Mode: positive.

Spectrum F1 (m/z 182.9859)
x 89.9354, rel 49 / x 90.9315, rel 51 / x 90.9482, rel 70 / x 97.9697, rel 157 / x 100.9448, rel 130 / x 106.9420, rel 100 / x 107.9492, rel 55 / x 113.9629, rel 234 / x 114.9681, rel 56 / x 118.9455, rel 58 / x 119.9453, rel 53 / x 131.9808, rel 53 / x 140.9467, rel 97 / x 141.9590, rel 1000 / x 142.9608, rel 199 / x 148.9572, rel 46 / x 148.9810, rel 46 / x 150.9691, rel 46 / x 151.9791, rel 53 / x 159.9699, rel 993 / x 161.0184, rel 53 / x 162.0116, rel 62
Reads as inorganic or metal-containing ion. (p = 0.80). Observed at 13.7 min.

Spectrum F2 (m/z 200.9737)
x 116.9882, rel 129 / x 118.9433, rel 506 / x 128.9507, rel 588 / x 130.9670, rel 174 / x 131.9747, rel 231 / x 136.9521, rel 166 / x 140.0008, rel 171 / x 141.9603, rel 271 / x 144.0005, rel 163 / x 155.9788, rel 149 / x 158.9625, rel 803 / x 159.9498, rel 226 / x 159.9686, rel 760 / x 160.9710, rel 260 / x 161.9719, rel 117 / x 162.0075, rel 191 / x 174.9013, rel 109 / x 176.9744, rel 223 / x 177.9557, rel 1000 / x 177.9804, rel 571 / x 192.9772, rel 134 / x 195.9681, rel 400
Reads as inorganic or metal-containing ion. (p = 0.80). Observed at 13.8 min.

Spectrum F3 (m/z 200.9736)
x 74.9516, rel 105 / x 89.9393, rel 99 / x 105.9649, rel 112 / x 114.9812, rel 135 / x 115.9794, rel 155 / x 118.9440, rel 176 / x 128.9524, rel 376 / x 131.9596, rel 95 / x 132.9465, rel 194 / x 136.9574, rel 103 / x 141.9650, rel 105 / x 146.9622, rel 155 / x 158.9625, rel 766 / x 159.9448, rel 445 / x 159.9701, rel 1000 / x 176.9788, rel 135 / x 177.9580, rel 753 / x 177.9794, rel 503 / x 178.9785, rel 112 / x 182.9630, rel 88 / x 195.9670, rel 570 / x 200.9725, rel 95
Reads as inorganic or metal-containing ion. (p = 0.80). Observed at 13.8 min.

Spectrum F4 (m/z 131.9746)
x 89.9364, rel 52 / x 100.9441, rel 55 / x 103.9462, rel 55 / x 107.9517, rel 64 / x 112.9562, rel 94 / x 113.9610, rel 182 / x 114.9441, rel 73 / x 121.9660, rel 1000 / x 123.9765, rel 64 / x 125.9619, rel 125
Reads as inorganic or metal-containing ion. (p = 0.80). Observed at 13.6 min.

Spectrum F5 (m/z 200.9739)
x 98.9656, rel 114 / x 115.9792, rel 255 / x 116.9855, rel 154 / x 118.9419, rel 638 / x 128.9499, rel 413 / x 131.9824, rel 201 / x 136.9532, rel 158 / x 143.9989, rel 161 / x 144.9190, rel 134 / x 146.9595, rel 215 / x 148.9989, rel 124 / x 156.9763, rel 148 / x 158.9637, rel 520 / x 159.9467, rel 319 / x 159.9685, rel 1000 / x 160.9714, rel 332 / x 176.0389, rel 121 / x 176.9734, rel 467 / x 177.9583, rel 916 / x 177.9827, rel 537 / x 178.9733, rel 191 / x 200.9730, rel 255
Reads as inorganic or metal-containing ion. (p = 0.80). Observed at 13.7 min.

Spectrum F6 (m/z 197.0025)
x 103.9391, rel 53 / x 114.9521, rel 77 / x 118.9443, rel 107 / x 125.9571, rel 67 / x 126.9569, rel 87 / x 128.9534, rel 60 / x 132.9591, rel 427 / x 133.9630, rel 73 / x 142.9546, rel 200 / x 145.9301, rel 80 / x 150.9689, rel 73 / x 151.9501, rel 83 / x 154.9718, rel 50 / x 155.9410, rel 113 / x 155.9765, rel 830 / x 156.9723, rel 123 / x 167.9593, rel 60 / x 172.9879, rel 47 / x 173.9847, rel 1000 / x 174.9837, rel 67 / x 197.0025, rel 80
Reads as inorganic or metal-containing ion. (p = 0.80). Observed at 13.7 min.

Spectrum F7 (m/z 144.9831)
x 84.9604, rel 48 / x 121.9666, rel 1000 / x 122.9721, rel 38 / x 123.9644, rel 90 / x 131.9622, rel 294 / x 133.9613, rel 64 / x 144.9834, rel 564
Reads as inorganic or metal-containing ion. (p = 0.80). Observed at 13.6 min.

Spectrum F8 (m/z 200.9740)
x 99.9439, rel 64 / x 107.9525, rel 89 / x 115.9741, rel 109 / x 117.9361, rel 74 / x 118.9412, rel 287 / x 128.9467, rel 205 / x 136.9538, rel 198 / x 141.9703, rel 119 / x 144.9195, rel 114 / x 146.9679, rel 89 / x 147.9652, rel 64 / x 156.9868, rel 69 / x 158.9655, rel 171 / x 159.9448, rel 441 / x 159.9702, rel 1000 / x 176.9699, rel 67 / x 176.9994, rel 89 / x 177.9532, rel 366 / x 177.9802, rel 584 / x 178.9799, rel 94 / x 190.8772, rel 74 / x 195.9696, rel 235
Reads as inorganic or metal-containing ion. (p = 0.80). Observed at 13.7 min.

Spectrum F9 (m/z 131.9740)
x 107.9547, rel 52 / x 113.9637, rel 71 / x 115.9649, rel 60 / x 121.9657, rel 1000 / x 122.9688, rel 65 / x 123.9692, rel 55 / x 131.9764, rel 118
Reads as inorganic or metal-containing ion. (p = 0.80). Observed at 13.6 min.

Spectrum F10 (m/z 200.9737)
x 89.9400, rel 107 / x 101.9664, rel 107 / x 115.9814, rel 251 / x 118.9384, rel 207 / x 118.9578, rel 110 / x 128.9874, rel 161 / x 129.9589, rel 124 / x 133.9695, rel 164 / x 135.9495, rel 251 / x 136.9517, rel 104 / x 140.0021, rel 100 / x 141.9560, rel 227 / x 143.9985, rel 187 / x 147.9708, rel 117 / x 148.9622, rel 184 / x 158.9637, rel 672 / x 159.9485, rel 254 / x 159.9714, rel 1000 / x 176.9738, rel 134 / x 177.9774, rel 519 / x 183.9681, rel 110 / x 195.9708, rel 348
Reads as inorganic or metal-containing ion. (p = 0.80). Observed at 13.6 min.

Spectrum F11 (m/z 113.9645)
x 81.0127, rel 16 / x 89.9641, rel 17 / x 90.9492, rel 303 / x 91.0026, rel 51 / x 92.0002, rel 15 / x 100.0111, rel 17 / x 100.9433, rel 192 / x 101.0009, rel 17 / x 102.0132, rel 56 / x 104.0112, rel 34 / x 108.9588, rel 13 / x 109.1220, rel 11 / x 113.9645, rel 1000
Likely iron adduct ion: FeC2H4NO+. (p = 0.96). Observed at 13.6 min.

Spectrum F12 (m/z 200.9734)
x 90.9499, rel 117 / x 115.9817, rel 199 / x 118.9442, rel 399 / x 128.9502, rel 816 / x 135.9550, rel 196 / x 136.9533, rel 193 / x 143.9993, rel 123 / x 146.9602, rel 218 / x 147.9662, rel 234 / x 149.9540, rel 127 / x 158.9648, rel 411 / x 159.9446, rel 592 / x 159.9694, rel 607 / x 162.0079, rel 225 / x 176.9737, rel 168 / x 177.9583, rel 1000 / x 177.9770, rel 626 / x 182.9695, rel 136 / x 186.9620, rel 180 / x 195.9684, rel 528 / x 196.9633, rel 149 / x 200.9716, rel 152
Reads as inorganic or metal-containing ion. (p = 0.80). Observed at 13.8 min.

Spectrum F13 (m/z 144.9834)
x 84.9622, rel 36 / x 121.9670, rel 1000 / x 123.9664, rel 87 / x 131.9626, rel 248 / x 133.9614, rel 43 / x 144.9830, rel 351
Ion formula probably C5H2N2NaS+. This spectrum alone may not be enough to confirm it. Some main peaks are unassigned, so the spectrum may be mixed. Observed at 13.6 min.

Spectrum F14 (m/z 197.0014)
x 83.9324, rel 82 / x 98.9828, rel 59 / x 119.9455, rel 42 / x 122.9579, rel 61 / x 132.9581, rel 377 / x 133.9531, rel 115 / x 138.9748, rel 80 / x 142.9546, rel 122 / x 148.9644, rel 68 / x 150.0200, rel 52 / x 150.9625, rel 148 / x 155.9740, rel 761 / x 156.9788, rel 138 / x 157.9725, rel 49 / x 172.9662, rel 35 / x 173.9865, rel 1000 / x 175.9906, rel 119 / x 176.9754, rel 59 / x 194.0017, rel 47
Reads as inorganic or metal-containing ion. (p = 0.80). Observed at 13.7 min.

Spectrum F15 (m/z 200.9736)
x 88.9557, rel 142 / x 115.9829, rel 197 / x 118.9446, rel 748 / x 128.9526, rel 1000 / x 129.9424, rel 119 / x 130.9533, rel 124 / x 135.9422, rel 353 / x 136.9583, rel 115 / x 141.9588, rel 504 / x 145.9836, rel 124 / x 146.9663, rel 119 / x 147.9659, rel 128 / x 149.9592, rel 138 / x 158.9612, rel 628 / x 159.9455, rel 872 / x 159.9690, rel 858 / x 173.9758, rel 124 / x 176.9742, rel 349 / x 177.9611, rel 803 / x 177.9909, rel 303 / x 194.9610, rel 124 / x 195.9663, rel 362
Reads as inorganic or metal-containing ion. A better scan would help confirm this. (p = 0.78). Observed at 13.7 min.

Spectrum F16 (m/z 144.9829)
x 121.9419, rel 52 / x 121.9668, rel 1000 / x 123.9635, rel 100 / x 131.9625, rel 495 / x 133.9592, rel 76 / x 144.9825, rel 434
Reads as inorganic or metal-containing ion. (p = 0.80). Observed at 13.7 min.

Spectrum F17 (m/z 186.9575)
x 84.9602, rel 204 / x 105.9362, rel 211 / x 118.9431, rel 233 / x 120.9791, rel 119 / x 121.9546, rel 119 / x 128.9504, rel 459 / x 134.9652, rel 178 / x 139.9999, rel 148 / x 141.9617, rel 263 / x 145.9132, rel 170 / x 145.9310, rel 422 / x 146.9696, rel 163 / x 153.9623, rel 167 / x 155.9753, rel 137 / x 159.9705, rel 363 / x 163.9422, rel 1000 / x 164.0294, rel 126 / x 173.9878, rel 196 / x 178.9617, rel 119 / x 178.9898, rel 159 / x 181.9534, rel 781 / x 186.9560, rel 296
Reads as inorganic or metal-containing ion. A better scan would help confirm this. (p = 0.75). Observed at 13.7 min.

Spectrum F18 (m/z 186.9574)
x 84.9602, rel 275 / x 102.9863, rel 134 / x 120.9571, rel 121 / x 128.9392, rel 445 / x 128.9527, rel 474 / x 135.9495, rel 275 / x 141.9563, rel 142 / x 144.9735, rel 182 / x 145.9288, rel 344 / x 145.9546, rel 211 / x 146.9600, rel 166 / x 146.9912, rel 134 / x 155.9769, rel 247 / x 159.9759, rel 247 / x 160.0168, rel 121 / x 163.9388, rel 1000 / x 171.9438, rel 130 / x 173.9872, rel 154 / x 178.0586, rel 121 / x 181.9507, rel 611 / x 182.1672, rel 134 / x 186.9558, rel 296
Reads as inorganic or metal-containing ion. A better scan would help confirm this. (p = 0.78). Observed at 13.7 min.

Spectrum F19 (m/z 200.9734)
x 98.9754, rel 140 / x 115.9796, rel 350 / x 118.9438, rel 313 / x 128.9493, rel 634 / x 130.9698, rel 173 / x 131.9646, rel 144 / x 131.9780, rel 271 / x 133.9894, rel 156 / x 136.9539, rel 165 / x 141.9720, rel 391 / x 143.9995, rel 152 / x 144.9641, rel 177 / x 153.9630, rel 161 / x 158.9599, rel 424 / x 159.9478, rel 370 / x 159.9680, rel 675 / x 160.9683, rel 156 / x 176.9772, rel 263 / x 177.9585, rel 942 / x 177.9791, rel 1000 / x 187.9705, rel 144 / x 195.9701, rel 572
Reads as inorganic or metal-containing ion. (p = 0.80). Observed at 13.6 min.

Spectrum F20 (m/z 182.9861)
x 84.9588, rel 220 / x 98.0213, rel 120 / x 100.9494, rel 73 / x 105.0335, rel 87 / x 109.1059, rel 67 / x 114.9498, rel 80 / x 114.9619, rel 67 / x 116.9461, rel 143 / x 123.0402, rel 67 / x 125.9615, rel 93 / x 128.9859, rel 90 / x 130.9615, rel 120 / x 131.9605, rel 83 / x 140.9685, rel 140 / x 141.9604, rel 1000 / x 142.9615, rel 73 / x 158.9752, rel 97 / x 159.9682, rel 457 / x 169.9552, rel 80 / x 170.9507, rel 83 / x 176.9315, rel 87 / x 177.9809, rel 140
Reads as inorganic or metal-containing ion. A better scan would help confirm this. (p = 0.78). Observed at 14.5 min.

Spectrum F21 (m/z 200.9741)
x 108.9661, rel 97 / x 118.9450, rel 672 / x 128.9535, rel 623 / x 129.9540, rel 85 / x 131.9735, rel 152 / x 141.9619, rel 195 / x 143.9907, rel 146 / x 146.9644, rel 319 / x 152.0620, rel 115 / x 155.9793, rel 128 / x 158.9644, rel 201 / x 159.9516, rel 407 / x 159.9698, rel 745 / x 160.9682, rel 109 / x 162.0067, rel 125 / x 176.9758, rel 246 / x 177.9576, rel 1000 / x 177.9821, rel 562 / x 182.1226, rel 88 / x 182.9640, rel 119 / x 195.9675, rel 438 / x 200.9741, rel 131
Reads as inorganic or metal-containing ion. A better scan would help confirm this. (p = 0.77). Observed at 13.8 min.

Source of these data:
MS platform: maXis 4G
Study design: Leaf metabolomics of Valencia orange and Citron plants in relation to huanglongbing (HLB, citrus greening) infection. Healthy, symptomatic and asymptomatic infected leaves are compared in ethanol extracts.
Run type: pooled QC
Study: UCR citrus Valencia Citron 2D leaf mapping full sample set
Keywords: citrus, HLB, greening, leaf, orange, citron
